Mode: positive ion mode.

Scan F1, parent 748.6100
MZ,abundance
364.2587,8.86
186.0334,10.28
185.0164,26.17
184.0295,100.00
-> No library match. Ranked ion formulas (unconfirmed): C41H87N3O4PS+ (95% of fragment height). Eluted at 48.5 min.

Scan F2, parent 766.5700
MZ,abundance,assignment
723.5272,5.65,C42H76O7P+ (C2H5N lost)
707.5488,30.64,
625.5656,100.00,C39H78O3P+ (C5H3NO4 lost)
526.3271,4.19,C28H49NO6P+
184.0443,40.65,
-> Best ion formula, uncertain: C44H81NO7P+. A better scan would help confirm this. Eluted at 47.8 min.

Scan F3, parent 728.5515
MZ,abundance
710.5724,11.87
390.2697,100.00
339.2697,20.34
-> Composition C41H79NO7P+; not identified further. A better scan would help confirm this. Eluted at 48.1 min.

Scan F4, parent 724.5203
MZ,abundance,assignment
706.5604,15.59,
681.5107,36.82,
364.2815,100.00,C22H38NO3+
361.2717,28.69,C23H37O3+
-> Ion C41H75NO7P+, likely [M+H]+ of C41H74NO7P; structure open. A better scan would help confirm this. Eluted at 48.2 min.

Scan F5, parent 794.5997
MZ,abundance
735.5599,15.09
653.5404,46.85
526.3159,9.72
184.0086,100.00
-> Best ion formula, uncertain: C46H85NO7P+. Eluted at 47.9 min.

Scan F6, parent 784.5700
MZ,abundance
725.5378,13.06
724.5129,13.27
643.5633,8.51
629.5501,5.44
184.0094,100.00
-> Best ion formula, uncertain: C44H81NO8P+. The selected precursor is its M+2 isotope peak. Eluted at 48.7 min.

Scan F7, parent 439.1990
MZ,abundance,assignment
439.2010,49.34,C26H32O4P+ (precursor)
384.1418,14.94,
383.1384,100.00,C22H24O4P+ (C4H8 lost)
328.0800,9.19,
327.0765,81.30,C18H16O4P+ (C8H16 lost)
-> Ion C26H32O4P+, likely [M+H]+ of C26H31O4P; structure open. Eluted at 47.4 min.
Chance of each structure for C26H31O4P [M+H]+: 0.30 bis(4-tert-butylphenyl) phenyl phosphate, CC(C)(C)c1ccc(OP(=O)(Oc2ccccc2)Oc2ccc(C(C)(C)C)cc2)cc1; 0.12 bis(2-tert-butylphenyl) phenyl phosphate, CC(C)(C)c1ccccc1OP(=O)(Oc1ccccc1)Oc1ccccc1C(C)(C)C; 0.03 (2,4-ditert-butylphenyl) diphenyl phosphate, CC(C)(C)c1ccc(OP(=O)(Oc2ccccc2)Oc2ccccc2)c(C(C)(C)C)c1; 0.55 not listed

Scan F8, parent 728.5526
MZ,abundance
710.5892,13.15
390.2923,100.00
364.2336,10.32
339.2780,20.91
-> Best ion formula, uncertain: C41H79NO7P+. Eluted at 49.1 min.

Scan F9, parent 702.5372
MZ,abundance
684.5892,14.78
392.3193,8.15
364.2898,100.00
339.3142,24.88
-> Best ion formula, uncertain: C39H77NO7P+. A better scan would help confirm this. Eluted at 48.9 min.

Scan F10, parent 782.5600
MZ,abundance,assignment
723.5118,91.55,
641.6049,25.27,C40H81O5+ (C2HNNaO3P lost)
627.5618,43.87,C40H76NaO3+ (C2H6NO5P lost)
599.5421,17.41,
184.0449,100.00,
-> Best ion formula, uncertain: C42H82NNaO8P+. Eluted at 48.3 min.

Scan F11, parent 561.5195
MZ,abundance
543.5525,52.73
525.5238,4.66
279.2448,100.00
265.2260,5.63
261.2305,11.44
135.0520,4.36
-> Best ion formula, uncertain: C37H69O3+. A better scan would help confirm this. Much of the strong signal is not assigned to this ion. Eluted at 48.5 min.

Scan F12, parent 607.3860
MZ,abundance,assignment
551.3243,9.66,C34H48O4P+ (C4H8 lost)
495.2617,100.00,C30H40O4P+ (C8H16 lost)
439.1998,48.90,C26H32O4P+ (C12H24 lost)
383.1374,10.05,C22H24O4P+
-> Ion C38H56O4P+, likely [M+H]+ of C38H55O4P; structure open. Eluted at 49.2 min.
Chance of each structure for C38H55O4P [M+H]+: 0.16 CC(C)(C)c1ccc(OP(=O)(Oc2ccc(C(C)(C)C)cc2C(C)(C)C)Oc2ccc(C(C)(C)C)cc2C(C)(C)C)cc1 (in silico); 0.04 (2-tert-butylphenyl) bis(2,4-ditert-butylphenyl) phosphate, CC(C)(C)c1ccc(OP(=O)(Oc2ccccc2C(C)(C)C)Oc2ccc(C(C)(C)C)cc2C(C)(C)C)c(C(C)(C)C)c1; 0.80 not listed

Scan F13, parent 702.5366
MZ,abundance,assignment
684.5675,14.47,
390.2688,9.36,
364.2605,100.00,C25H34NO+
339.2755,25.85,
-> Best ion formula, uncertain: C39H77NO7P+. Eluted at 47.9 min.

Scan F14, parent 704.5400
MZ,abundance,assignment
686.5520,35.96,
563.5615,5.92,
391.2689,4.83,
366.2575,59.86,
365.2592,100.00,
364.2654,67.63,C18H38NO6+
341.2716,17.03,
340.2839,26.03,C20H38NO3+
339.2819,15.71,
185.0091,4.60,
184.0296,30.05,
-> Best ion formula, uncertain: C42H74NO7+. A better scan would help confirm this. Eluted at 48.2 min.

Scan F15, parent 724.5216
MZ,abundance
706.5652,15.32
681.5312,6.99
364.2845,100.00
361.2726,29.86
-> Best ion formula, uncertain: C41H75NO7P+. A better scan would help confirm this. Eluted at 49.3 min.

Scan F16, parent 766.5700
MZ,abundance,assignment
748.5933,8.62,
707.5329,16.64,C42H76O6P+ (C2H5NO lost)
625.5457,100.00,
611.5770,12.55,
526.3426,6.15,
406.2937,4.27,C24H40NO4+
390.2390,10.81,
389.2827,16.88,C28H37O+
378.2679,41.60,
184.0055,49.05,
-> Best ion formula, uncertain: C44H81NO7P+. A better scan would help confirm this. Eluted at 48.9 min.

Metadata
Sample origin: Homo sapiens
MS platform: LTQ Orbitrap Velos
Preparation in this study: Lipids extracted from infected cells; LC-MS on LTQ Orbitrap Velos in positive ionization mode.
Dose: MOI 5
Material: cells
Time: 12 h post-infection
Method: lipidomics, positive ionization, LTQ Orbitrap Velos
Treatment: icSARS-CoV delta ORF6 mutant infection
Strain: 2B4
Project: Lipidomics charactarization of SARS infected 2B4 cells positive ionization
Tags: proteomics
Accession: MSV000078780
